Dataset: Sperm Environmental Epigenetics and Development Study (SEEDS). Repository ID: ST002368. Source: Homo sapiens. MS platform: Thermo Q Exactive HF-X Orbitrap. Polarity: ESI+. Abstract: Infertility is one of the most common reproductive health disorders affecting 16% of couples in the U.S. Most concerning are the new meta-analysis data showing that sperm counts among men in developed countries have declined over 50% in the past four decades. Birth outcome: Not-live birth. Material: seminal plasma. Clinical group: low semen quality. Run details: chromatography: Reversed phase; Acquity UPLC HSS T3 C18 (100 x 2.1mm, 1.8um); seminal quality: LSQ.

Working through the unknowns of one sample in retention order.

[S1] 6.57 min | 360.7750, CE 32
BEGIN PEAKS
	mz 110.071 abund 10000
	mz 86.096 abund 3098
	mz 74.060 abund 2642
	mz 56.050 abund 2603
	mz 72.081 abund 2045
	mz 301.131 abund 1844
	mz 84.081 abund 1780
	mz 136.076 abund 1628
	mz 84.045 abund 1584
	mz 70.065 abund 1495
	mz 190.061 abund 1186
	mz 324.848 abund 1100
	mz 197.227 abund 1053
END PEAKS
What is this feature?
By mass alone: 136.076 C8H10NO+, 110.071 C5H8N3+, 86.096 C5H12N+, 84.081 C5H10N+, 84.045 C4H6NO+, 74.060 C3H8NO+, 72.081 C4H10N+, 56.050 C3H6N+. Commonly read as 136.076 (tyrosine immonium), 110.071 (histidine immonium), 86.096 (leucine or isoleucine immonium), though other structures fit. Formula: undetermined. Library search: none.

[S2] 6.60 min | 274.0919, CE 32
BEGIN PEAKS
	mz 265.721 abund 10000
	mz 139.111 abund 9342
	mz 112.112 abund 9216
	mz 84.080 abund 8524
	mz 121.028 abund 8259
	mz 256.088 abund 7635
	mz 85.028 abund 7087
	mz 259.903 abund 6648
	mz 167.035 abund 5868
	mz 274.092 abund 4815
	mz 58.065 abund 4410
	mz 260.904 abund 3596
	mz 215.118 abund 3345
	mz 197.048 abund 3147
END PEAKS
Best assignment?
Ion C11H16NO7+, likely [M+H-2H2O]+ of C11H19NO9; structure open. A better scan would help confirm this. Confidence 0.87.
Ranked candidates: N-acetylneuraminate, CC(=O)NC1C(O)CC(O)(C(=O)O)OC1C(O)C(O)CO as [M+H-2H2O]+ (0.30) | 5-N-Acetyl-2-deoxy-2,3-didehydro-neuraminic acid, CC(=O)NC1C(O)C=C(C(=O)O)OC1C(O)C(O)CO as [M+H-H2O]+ (0.19) | N-acetyl-2,7-anhydro-alpha-neuraminic acid, CC(=O)NC1C(O)CC2(C(=O)O)OC(C(O)CO)C1O2 as [M+H-H2O]+ (0.04) | CC(=O)NC1C2CC(O)(OC1C(O)C(O)CO)C(=O)O2 as [M+H-H2O]+ (0.03) | something else (0.44)
Fragment ions: 58.065: C3H8N+ | 84.080: C5H10N+ | 85.028: C4H5O2+ | 112.112: C7H14N+ | 121.028: C7H5O2+ | 139.111: C9H15O+ | 167.035: C8H7O4+ | 274.092: C11H16NO7+ (precursor)

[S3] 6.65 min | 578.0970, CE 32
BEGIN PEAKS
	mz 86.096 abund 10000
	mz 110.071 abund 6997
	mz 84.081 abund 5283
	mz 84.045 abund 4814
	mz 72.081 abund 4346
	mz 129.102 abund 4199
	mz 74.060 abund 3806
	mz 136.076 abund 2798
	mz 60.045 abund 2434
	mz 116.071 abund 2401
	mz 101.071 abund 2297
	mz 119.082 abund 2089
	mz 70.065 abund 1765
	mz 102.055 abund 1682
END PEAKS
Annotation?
By mass alone: 129.102 C6H13N2O+, 119.082 C4H11N2O2+, 116.071 C5H10NO2+, 110.071 C5H8N3+, 102.055 C4H8NO2+, 101.071 C4H9N2O+, 86.096 C5H12N+, 84.081 C5H10N+, 84.045 C4H6NO+, 74.060 C3H8NO+, 72.081 C4H10N+, 70.065 C4H8N+, 60.045 C2H6NO+. Commonly read as 110.071 (histidine immonium), 86.096 (leucine or isoleucine immonium), 84.081 (lysine or pipecolate immonium), though other structures fit. Formula: undetermined. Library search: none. The spectrum may be mixed.

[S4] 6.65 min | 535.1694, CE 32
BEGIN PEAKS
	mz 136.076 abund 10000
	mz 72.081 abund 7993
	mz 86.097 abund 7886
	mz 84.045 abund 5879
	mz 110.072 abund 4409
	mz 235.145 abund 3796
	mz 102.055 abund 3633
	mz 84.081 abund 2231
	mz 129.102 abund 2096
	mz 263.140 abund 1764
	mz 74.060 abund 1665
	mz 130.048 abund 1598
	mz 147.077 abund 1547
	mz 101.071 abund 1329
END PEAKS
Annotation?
By mass alone: 147.077 C5H11N2O3+, 136.076 C8H10NO+, 129.102 C6H13N2O+, 110.072 C5H8N3+, 102.055 C4H8NO2+, 101.071 C4H9N2O+, 86.097 C5H12N+, 84.081 C5H10N+, 84.045 C4H6NO+, 74.060 C3H8NO+, 72.081 C4H10N+. Commonly read as 136.076 (tyrosine immonium), 110.072 (histidine immonium), 86.097 (leucine or isoleucine immonium), though other structures fit. Formula: undetermined. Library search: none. The spectrum may be mixed.

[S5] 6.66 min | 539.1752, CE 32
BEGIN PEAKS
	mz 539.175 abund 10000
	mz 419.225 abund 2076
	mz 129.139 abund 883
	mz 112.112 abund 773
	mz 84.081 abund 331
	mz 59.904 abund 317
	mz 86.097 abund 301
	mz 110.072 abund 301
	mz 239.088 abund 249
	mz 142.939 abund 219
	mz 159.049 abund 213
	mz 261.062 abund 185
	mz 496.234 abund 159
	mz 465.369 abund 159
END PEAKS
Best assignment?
By mass alone: 129.139 C7H17N2+, 112.112 C7H14N+, 110.072 C5H8N3+, 86.097 C5H12N+, 84.081 C5H10N+. Commonly read as 84.081 (lysine or pipecolate immonium), though other structures fit. Formula: undetermined. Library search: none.

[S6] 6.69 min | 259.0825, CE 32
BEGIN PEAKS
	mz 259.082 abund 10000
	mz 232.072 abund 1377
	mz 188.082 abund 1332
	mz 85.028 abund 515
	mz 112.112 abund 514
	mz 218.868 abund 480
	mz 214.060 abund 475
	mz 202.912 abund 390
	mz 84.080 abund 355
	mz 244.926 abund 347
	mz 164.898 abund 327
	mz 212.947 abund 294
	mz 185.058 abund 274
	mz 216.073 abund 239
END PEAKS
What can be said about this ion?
Mass differences fit HCN to 232.072, CH3NO to 214.060. By mass alone: 112.112 C7H14N+, 84.080 C5H10N+. Commonly read as 84.080 (lysine or pipecolate immonium), though other structures fit. Formula: undetermined. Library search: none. The spectrum may be mixed.

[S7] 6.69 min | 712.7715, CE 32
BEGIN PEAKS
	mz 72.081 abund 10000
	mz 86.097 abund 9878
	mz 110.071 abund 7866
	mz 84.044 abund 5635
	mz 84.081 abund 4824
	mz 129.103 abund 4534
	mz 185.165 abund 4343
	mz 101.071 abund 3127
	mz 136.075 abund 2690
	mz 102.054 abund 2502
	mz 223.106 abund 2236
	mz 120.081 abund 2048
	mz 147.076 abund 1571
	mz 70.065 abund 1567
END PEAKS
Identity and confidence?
By mass alone: 147.076 C5H11N2O3+, 129.103 C6H13N2O+, 120.081 C8H10N+, 110.071 C5H8N3+, 101.071 C4H9N2O+, 86.097 C5H12N+, 84.081 C5H10N+, 84.044 C4H6NO+, 72.081 C4H10N+, 70.065 C4H8N+. Commonly read as 120.081 (phenylalanine immonium), 110.071 (histidine immonium), 86.097 (leucine or isoleucine immonium), though other structures fit. Formula: undetermined. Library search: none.

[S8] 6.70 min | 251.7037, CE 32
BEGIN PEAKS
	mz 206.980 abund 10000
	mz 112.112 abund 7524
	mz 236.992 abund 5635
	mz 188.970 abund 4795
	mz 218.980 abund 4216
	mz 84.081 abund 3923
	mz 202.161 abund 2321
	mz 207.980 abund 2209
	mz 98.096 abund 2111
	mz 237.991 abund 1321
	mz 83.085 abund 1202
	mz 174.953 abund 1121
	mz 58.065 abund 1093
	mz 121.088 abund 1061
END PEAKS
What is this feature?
Formula: undetermined. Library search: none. The spectrum may be mixed.

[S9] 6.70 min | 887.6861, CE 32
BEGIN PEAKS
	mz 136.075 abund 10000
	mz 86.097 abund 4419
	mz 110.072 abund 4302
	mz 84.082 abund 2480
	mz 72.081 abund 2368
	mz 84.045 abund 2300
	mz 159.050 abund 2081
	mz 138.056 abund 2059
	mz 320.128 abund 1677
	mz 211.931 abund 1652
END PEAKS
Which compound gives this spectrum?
By mass alone: 136.075 C8H10NO+, 86.097 C5H12N+, 84.045 C4H6NO+, 72.081 C4H10N+. Commonly read as 136.075 (tyrosine immonium), 86.097 (leucine or isoleucine immonium), 84.045 (glutamate or glutamine fragment), though other structures fit. Formula: undetermined. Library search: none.

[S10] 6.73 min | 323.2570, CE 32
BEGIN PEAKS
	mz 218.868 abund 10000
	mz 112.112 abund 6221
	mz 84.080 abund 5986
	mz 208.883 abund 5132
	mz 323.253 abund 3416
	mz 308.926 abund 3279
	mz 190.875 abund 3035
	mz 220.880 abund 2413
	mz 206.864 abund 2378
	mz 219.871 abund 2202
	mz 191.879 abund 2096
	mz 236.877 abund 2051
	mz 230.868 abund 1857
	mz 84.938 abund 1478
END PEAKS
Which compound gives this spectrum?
By mass alone: 112.112 C7H14N+, 84.080 C5H10N+. Commonly read as 84.080 (lysine or pipecolate immonium), though other structures fit. Formula: undetermined. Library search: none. The spectrum may be mixed.

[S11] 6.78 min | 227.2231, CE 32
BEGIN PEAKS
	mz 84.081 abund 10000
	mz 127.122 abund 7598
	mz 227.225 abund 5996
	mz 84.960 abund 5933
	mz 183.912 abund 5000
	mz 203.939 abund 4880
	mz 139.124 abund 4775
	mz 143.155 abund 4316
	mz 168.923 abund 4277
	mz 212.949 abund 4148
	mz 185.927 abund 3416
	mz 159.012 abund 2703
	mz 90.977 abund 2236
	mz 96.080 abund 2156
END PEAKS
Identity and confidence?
Ion formula probably C12H27N4+. The spectrum may be mixed.

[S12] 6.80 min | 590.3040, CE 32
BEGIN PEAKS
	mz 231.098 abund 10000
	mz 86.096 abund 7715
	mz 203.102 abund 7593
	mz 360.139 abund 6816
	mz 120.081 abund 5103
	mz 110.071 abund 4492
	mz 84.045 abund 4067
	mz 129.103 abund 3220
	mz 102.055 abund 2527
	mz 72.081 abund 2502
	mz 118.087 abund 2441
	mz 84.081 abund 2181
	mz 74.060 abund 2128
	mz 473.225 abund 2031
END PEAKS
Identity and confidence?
By mass alone: 120.081 C8H10N+, 118.087 C5H12NO2+, 110.071 C5H8N3+, 102.055 C4H8NO2+, 86.096 C5H12N+, 84.081 C5H10N+, 84.045 C4H6NO+, 74.060 C3H8NO+, 72.081 C4H10N+. Commonly read as 120.081 (phenylalanine immonium), 110.071 (histidine immonium), 86.096 (leucine or isoleucine immonium), though other structures fit. Formula: undetermined. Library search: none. The spectrum may be mixed.

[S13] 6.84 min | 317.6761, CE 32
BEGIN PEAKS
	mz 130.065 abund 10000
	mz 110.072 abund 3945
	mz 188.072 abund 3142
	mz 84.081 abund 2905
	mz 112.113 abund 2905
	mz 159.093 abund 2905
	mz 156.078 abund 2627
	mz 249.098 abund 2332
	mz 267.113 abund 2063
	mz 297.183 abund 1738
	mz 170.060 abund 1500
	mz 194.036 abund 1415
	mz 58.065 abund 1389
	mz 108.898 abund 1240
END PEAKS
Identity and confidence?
By mass alone: 110.072 C5H8N3+, 84.081 C5H10N+, 58.065 C3H8N+. Commonly read as 110.072 (histidine immonium), 84.081 (lysine or pipecolate immonium), though other structures fit. Formula: undetermined. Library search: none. The spectrum may be mixed.

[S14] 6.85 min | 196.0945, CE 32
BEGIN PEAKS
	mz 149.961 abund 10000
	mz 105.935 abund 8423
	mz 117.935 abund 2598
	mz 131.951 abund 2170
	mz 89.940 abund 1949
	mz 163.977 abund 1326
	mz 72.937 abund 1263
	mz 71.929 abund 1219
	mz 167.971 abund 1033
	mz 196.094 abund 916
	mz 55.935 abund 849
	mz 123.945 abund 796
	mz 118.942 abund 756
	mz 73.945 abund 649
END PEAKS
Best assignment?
Likely inorganic or metal-containing ion. Confidence 0.80. The spectrum may be mixed.

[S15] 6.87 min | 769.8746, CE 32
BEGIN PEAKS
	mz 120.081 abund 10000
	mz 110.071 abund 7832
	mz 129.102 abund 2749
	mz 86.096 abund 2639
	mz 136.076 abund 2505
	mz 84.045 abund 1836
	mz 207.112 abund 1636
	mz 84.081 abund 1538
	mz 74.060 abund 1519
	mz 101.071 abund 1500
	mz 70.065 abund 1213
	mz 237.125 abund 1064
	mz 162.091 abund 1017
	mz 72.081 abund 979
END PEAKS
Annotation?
By mass alone: 136.076 C8H10NO+, 129.102 C6H13N2O+, 120.081 C8H10N+, 110.071 C5H8N3+, 101.071 C4H9N2O+, 86.096 C5H12N+, 84.081 C5H10N+, 84.045 C4H6NO+, 74.060 C3H8NO+, 72.081 C4H10N+, 70.065 C4H8N+. Commonly read as 136.076 (tyrosine immonium), 120.081 (phenylalanine immonium), 110.071 (histidine immonium), though other structures fit. Formula: undetermined. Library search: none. The spectrum may be mixed.
